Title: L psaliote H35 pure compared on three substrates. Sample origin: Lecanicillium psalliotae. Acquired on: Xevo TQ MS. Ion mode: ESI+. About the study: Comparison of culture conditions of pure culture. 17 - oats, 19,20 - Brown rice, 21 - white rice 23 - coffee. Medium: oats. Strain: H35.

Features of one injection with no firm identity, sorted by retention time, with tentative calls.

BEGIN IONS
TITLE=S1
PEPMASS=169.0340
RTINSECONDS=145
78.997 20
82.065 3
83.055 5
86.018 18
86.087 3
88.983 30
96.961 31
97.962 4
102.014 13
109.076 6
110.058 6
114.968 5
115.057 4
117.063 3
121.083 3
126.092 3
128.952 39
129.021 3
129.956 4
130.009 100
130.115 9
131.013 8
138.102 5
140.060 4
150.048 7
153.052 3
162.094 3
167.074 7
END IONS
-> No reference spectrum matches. No confident formula.

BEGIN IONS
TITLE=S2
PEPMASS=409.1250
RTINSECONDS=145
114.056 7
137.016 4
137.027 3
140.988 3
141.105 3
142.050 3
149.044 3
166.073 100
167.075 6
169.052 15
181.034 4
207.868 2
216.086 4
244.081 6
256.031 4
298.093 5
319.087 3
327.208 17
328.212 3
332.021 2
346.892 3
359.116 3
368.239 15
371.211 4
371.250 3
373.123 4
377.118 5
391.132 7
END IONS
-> C19H25N2O4S2+; most likely C19H24N2O4S2 as [M+H]+. No structure assigned. A better scan would help confirm this. Estimated probability 0.72.
Annotated peaks: m/z 166.073 C6H16NS2+ | m/z 169.052 C11H7NO+• | m/z 298.093 C14H20NO2S2+ (C5H5NO2 lost)

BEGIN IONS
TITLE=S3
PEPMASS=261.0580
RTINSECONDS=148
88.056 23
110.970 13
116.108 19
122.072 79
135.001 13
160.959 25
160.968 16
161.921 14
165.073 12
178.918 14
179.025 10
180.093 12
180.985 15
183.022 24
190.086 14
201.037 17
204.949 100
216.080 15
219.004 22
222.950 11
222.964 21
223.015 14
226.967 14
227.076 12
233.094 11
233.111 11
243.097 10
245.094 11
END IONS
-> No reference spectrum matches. No confident formula. Losses from the precursor: C2H4O2 to 201.037.

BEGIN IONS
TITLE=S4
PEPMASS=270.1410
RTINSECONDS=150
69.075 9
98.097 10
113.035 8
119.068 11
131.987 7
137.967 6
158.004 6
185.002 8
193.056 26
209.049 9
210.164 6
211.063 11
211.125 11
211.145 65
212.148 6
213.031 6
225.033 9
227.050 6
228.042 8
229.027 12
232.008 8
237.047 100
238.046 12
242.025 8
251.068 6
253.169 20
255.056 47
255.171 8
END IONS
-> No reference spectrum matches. No confident formula. Low-mass fragments fit 98.097 C6H12N+.

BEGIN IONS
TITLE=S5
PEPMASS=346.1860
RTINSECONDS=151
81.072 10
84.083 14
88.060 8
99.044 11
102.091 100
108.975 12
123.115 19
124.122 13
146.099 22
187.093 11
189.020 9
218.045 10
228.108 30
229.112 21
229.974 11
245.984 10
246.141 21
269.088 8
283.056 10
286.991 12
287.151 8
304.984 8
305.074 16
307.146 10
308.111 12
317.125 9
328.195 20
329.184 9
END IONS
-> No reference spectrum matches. No confident formula. Low-mass fragments fit 99.044 C5H7O2+.

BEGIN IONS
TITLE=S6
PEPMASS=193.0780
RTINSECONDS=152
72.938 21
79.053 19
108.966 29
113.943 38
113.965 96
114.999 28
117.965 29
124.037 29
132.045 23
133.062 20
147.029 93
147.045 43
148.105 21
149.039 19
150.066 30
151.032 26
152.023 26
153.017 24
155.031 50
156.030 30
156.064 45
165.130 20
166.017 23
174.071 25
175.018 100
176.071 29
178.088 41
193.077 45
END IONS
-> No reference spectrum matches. No confident formula. Losses from the precursor: C3H6 to 151.032.

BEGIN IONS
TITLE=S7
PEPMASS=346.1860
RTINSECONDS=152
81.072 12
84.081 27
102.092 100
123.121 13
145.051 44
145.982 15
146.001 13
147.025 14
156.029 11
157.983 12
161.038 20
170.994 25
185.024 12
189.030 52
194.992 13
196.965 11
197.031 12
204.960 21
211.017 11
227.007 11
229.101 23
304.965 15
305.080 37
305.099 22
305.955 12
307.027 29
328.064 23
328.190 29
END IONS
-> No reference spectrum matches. No confident formula. Low-mass fragments fit 145.051 C7H5N4+, 102.092 C5H12NO+, 84.081 C5H10N+. Commonly read as 84.081 (lysine or pipecolate immonium), though other structures fit.

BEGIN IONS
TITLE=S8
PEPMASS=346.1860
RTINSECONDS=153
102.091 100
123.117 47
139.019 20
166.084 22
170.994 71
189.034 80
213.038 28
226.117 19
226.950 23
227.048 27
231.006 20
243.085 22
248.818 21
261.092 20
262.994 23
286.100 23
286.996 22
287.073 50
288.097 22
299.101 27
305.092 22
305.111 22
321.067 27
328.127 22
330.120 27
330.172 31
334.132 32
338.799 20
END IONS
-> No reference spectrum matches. No confident formula. Low-mass fragments fit 123.117 C9H15+.
